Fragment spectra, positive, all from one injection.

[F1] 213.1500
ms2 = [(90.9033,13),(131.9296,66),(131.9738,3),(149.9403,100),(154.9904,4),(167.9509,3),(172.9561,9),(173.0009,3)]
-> Likely inorganic or metal-containing ion. RT = 136 s

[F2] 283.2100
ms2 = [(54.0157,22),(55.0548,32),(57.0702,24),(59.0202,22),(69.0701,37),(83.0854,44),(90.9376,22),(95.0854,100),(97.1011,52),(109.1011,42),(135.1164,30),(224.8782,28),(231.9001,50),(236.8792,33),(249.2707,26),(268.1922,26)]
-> No formula scored well. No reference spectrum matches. RT = 159 s

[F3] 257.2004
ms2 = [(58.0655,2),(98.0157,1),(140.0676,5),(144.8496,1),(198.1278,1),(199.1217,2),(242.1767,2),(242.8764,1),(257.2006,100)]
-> Mass differences fit C3H9N to 198.1278. No formula scored well. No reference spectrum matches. RT = 350 s

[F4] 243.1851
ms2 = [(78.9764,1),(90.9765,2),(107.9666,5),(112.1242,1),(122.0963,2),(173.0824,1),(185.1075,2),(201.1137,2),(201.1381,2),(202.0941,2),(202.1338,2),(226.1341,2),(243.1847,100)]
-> Mass differences fit C3H6 to 201.1381. No formula scored well. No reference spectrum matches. RT = 351 s

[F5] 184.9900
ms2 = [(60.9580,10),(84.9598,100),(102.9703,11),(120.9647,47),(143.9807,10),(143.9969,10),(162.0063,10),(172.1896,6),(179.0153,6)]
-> Likely inorganic or metal-containing ion. RT = 390 s

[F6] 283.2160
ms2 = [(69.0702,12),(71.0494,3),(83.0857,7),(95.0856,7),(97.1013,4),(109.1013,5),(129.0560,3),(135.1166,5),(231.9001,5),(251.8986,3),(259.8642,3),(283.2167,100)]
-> Ion formula probably C19H27N2+. RT = 639 s.
Fragment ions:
  283.2167 C19H27N2+ precursor
  135.1166 C10H15+ loss of C9H12N2
  109.1013 C8H13+ loss of C11H14N2
  97.1013 C7H13+ loss of C12H14N2
  95.0856 C7H11+ loss of C12H16N2
  83.0857 C6H11+
  69.0702 C5H9+

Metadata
Acquired on: Q Exactive
Run type: blank
Method: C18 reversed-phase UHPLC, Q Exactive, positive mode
Dataset: SEED - Rat Cecum
